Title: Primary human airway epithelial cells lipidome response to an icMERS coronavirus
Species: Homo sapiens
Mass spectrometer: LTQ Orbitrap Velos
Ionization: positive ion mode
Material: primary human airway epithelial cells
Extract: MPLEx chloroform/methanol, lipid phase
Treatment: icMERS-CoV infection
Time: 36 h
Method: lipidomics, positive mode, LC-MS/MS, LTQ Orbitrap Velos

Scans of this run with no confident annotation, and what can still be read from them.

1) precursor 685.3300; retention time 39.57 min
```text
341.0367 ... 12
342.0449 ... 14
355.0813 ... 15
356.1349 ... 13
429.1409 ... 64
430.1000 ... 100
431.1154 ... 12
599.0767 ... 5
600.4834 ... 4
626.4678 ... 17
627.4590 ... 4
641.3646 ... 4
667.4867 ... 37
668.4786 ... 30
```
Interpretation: Reads as siloxane background ion. This scan alone may not settle the call.

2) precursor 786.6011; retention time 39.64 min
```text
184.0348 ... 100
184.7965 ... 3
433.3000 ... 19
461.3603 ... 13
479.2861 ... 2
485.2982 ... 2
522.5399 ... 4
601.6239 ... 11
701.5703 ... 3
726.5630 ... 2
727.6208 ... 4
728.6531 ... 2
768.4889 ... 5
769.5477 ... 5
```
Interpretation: Tentative composition C44H85NO8P+.

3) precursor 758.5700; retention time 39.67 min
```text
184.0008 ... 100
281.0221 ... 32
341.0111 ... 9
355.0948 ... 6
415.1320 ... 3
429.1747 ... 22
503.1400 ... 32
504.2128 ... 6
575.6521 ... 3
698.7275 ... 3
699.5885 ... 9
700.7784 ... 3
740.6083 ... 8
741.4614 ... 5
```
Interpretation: Likely the lipid PC 34:2 (C42H80NO8P, [M+H]+).
Fragment ions: 184.0008 = C3H7NO6P+

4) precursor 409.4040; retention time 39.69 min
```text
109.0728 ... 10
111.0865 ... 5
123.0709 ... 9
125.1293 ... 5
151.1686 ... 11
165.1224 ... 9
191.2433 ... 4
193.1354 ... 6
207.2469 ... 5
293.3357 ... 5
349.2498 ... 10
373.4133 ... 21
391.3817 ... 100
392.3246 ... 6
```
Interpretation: The ion is C27H53O2+. This scan alone may not settle the call. Some main peaks are unassigned, so the spectrum may be mixed.

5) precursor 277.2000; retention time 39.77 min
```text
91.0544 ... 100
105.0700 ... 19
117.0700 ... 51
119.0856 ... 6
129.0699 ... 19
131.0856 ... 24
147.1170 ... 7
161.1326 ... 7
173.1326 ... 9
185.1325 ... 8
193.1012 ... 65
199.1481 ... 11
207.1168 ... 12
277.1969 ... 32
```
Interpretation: Small ions: 173.1326 C13H17+, 161.1326 C12H17+, 147.1170 C11H15+, 131.0856 C10H11+, 119.0856 C9H11+, 117.0700 C9H9+, 105.0700 C8H9+, 91.0544 C7H7+.

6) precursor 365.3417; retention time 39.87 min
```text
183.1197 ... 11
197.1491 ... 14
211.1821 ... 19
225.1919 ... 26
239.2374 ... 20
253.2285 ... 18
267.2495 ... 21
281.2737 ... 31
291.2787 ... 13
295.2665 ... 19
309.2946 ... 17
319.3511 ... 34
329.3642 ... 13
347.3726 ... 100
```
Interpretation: The ion is C24H45O2+. This scan alone may not settle the call. Some main peaks are unassigned, so the spectrum may be mixed.

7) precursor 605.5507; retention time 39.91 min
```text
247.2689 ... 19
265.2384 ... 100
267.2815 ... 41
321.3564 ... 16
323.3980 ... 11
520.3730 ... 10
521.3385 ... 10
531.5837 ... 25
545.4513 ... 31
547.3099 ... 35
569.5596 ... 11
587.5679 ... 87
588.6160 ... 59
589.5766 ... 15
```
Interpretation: The ion is C39H73O4+. This scan alone may not settle the call.

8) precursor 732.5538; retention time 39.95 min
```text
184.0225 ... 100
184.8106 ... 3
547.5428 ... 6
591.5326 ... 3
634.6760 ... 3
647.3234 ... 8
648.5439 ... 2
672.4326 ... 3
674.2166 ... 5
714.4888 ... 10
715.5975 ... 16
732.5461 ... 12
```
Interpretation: Tentative composition C40H79NO8P+.

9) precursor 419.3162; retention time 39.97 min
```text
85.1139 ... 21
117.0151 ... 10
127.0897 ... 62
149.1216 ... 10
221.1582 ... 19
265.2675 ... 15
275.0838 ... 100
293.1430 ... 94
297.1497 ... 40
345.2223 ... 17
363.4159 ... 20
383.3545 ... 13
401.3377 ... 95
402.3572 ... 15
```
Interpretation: The ion is C26H43O4+. This scan alone may not settle the call. Some main peaks are unassigned, so the spectrum may be mixed.

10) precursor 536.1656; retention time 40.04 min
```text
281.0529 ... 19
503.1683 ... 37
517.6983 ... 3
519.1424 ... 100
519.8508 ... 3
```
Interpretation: Reads as siloxane background ion. This scan alone may not settle the call.

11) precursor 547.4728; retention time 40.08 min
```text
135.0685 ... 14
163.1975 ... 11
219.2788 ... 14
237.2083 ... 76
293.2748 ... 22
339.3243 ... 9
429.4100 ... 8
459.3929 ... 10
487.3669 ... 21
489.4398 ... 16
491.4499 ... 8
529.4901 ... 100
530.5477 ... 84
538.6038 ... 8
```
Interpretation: The ion is C35H63O4+. This scan alone may not settle the call. Some main peaks are unassigned, so the spectrum may be mixed.

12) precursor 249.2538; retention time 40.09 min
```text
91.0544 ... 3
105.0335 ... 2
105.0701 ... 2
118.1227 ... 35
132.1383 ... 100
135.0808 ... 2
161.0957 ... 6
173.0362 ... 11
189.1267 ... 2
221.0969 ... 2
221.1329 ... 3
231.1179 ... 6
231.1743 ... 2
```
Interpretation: Small ions: 132.1383 C7H18NO+, 118.1227 C6H16NO+.

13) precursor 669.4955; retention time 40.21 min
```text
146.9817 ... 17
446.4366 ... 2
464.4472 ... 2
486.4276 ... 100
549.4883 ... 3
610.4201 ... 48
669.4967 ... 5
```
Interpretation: Tentatively the lipid SM 30:1;O2 (C35H71N2O6P, [M+Na]+).
Fragment ions: 146.9817 = C2H5NaO4P+; 486.4276 = C30H57NNaO2+ (C5H14NO4P lost); 610.4201 = C32H62NNaO6P+ (C3H9N lost); 669.4967 = C35H71N2NaO6P+ precursor

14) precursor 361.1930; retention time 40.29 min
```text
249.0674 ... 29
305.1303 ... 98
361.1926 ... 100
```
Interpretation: Likely formula C21H29O3P ([M+H]+, ion C21H30O3P+). Class: Benzene and substituted derivatives.
Fragment ions: 249.0674 = C13H14O3P+ (C8H16 lost); 305.1303 = C17H22O3P+ (C4H8 lost); 361.1926 = C21H30O3P+ precursor
Structure candidates for C21H29O3P [M+H]+, most likely first: CC(C)(C)c1ccc(OP(C)(=O)Oc2ccc(C(C)(C)C)cc2)cc1, p=20%; CC(C)(C)c1ccccc1OP(C)(=O)Oc1ccccc1C(C)(C)C (in silico), p=4%; other, p=76%

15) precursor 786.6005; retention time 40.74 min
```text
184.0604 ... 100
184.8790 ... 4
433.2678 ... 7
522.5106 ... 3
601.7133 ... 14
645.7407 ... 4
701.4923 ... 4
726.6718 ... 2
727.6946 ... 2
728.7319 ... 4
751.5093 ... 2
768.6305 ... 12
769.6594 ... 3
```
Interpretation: Tentative composition C44H85NO8P+. Class: Glycerophospholipids.
Fragment ions: 184.0604 = C8H10NO4+

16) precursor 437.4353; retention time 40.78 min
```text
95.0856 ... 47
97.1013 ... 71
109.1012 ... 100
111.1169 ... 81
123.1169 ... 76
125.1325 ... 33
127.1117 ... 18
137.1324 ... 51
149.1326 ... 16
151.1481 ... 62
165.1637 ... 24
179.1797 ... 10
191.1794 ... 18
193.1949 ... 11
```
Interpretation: Likely formula C29H56O2 ([M+H]+, ion C29H57O2+).
Fragment ions: 95.0856 = C7H11+; 97.1013 = C7H13+; 109.1012 = C8H13+; 111.1169 = C8H15+; 123.1169 = C9H15+; 125.1325 = C9H17+; 127.1117 = C8H15O+; 137.1324 = C10H17+; 149.1326 = C11H17+; 151.1481 = C11H19+; 165.1637 = C12H21+; 179.1797 = C13H23+; 191.1794 = C14H23+; 193.1949 = C14H25+

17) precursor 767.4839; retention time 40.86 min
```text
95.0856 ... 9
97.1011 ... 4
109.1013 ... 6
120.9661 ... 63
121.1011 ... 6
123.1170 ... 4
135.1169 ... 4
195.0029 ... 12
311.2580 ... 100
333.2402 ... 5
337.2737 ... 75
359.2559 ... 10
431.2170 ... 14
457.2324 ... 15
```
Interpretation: Likely formula C40H73O10P ([M+Na]+, ion C40H73NaO10P+). Class: Glycerophospholipids.
Fragment ions: 95.0856 = C7H11+; 97.1011 = C7H13+; 109.1013 = C8H13+; 121.1011 = C9H13+; 123.1170 = C9H15+; 195.0029 = C3H9NaO6P+; 311.2580 = C19H35O3+; 333.2402 = C19H34NaO3+; 359.2559 = C21H36NaO3+; 431.2170 = C19H37NaO7P+; 457.2324 = C21H39NaO7P+

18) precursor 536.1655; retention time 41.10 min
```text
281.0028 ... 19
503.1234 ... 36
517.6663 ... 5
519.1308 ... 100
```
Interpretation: Reads as siloxane background ion. This scan alone may not settle the call.

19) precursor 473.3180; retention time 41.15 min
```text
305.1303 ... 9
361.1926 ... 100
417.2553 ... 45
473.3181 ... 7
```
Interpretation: Likely formula C29H45O3P ([M+H]+, ion C29H46O3P+). Class: Benzene and substituted derivatives.
Fragment ions: 305.1303 = C17H22O3P+ (C12H24 lost); 361.1926 = C21H30O3P+ (C8H16 lost); 417.2553 = C25H38O3P+ (C4H8 lost); 473.3181 = C29H46O3P+ precursor
Structure candidates for C29H45O3P [M+H]+, most likely first: CC(C)(C)c1ccc(OP(C)(=O)Oc2ccc(C(C)(C)C)cc2C(C)(C)C)c(C(C)(C)C)c1, p=30%; bis(2,4-ditert-butylphenyl) methyl phosphite, COP(Oc1ccc(C(C)(C)C)cc1C(C)(C)C)Oc1ccc(C(C)(C)C)cc1C(C)(C)C, p=11%; Cc1cc(C(C)(C)C)c(OP(O)Oc2ccc(C(C)(C)C)cc2C(C)(C)C)c(C(C)(C)C)c1, p=4%; Cc1cc(C(C)(C)C)cc(C(C)(C)C)c1OP(O)Oc1ccc(C(C)(C)C)cc1C(C)(C)C, p=3%; other, p=52%

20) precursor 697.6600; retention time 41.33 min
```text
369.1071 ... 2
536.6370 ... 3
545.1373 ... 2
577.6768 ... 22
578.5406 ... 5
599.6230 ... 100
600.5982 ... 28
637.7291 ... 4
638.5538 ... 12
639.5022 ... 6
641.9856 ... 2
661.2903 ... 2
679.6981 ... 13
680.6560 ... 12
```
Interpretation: Reads as inorganic or metal-containing ion.

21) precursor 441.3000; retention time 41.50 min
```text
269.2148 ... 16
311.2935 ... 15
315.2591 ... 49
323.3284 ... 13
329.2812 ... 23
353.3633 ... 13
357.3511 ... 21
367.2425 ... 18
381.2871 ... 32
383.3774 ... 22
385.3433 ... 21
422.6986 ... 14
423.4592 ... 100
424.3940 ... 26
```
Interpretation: Tentative composition C26H42NaO4+. This scan alone may not settle the call.

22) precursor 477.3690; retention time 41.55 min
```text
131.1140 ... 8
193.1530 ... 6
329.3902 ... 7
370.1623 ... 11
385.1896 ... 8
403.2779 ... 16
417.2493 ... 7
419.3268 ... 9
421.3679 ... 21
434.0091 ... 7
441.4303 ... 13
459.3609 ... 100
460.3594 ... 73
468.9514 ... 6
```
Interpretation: Tentative composition C28H49N2O4+.
Fragment ions: 419.3268 = C25H43N2O3+ (C3H6O lost); 421.3679 = C27H49O3+ (CN2O lost); 459.3609 = C28H47N2O3+ (H2O lost)

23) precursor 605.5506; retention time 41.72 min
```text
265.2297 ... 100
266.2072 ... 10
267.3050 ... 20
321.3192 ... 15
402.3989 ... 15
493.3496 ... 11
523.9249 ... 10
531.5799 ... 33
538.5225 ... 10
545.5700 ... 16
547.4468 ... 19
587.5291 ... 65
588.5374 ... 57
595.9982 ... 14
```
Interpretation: The ion is C39H73O4+. This scan alone may not settle the call.

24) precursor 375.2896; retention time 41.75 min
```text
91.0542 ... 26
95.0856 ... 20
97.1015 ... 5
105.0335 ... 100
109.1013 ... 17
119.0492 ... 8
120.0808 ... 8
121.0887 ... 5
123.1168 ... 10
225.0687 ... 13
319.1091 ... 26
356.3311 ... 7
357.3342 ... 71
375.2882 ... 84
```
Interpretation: Tentative composition C24H39O3+.
Fragment ions: 91.0542 = C7H7+; 95.0856 = C7H11+; 97.1015 = C7H13+; 105.0335 = C7H5O+; 109.1013 = C8H13+; 119.0492 = C8H7O+; 123.1168 = C9H15+; 375.2882 = C24H39O3+ precursor

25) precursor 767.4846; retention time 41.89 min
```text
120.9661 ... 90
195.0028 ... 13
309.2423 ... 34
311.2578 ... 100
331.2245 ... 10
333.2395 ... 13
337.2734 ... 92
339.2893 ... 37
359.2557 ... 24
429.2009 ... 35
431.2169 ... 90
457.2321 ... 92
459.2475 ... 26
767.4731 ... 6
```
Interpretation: Likely formula C40H73O10P ([M+Na]+, ion C40H73NaO10P+). Class: Glycerophospholipids.
Fragment ions: 195.0028 = C3H9NaO6P+; 309.2423 = C19H33O3+; 331.2245 = C19H32NaO3+; 333.2395 = C19H34NaO3+; 359.2557 = C21H36NaO3+; 429.2009 = C19H35NaO7P+; 431.2169 = C19H37NaO7P+; 457.2321 = C21H39NaO7P+; 459.2475 = C21H41NaO7P+

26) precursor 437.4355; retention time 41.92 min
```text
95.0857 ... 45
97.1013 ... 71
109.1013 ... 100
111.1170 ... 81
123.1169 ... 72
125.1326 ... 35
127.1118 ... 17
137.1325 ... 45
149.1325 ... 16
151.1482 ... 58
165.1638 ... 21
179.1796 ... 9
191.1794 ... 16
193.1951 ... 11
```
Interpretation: Likely formula C29H56O2 ([M+H]+, ion C29H57O2+).
Fragment ions: 95.0857 = C7H11+; 97.1013 = C7H13+; 109.1013 = C8H13+; 111.1170 = C8H15+; 123.1169 = C9H15+; 125.1326 = C9H17+; 127.1118 = C8H15O+; 137.1325 = C10H17+; 149.1325 = C11H17+; 151.1482 = C11H19+; 165.1638 = C12H21+; 179.1796 = C13H23+; 191.1794 = C14H23+; 193.1951 = C14H25+

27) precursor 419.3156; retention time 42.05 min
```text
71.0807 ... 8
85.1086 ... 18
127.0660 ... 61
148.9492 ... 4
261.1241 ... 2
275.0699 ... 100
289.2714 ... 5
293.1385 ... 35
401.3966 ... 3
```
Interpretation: Tentative composition C26H43O4+. This scan alone may not settle the call. Some main peaks are unassigned, so the spectrum may be mixed.

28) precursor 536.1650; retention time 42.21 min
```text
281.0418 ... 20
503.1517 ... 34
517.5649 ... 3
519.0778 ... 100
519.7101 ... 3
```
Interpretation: Reads as siloxane background ion. This scan alone may not settle the call.

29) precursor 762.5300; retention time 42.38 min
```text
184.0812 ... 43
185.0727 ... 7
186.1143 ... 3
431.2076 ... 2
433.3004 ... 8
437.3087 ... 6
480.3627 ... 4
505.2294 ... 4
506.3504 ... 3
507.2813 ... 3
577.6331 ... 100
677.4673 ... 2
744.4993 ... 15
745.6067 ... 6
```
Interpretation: Tentative composition C40H77NO10P+. Another ion of the same compound would help confirm this. Some main peaks are unassigned, so the spectrum may be mixed.
